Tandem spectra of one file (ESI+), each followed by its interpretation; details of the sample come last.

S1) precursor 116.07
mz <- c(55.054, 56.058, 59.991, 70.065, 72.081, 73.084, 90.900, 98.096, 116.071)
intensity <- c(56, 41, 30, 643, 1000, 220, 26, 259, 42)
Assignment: Small ions: 72.081 C4H10N+, 70.065 C4H8N+, 55.054 C4H7+. Often a marker: 70.065 (proline immonium); isomers are possible. tR 3.0 min.

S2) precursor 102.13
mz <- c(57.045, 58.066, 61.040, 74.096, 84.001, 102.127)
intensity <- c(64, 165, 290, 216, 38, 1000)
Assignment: Small ions: 58.066 C3H8N+. tR 3.0 min.

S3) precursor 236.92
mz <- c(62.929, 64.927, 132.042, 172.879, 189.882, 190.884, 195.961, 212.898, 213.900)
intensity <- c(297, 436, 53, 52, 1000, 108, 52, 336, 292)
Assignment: Reads as inorganic or metal-containing ion. (p = 0.80). tR 3.0 min.

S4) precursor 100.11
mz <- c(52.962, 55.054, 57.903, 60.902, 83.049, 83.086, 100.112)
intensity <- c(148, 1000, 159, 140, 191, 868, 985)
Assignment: Unassigned. tR 3.0 min.

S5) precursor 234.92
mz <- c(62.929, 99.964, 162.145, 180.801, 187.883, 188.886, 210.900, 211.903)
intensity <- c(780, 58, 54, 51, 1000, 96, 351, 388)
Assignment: Reads as inorganic or metal-containing ion. (p = 0.80). tR 3.0 min.

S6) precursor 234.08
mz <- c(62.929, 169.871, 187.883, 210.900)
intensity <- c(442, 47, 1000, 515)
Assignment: Reads as inorganic or metal-containing ion. (p = 0.80). tR 3.0 min.

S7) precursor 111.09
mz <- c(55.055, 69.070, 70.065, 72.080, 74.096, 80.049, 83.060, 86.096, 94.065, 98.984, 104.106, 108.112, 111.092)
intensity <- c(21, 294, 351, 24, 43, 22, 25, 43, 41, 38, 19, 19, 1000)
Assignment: Small ions: 94.065 C6H8N+, 83.060 C4H7N2+, 80.049 C5H6N+, 74.096 C4H12N+, 72.080 C4H10N+, 70.065 C4H8N+, 69.070 C5H9+. Often a marker: 70.065 (proline immonium); isomers are possible. tR 3.0 min.

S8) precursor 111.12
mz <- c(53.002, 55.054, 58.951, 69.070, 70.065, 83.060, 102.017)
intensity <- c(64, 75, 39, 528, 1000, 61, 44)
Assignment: Unknown. tR 3.1 min.

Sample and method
Instrument: Q Exactive
Run type: pooled QC
Method: pHILIC, Q Exactive, positive mode MS/MS
Data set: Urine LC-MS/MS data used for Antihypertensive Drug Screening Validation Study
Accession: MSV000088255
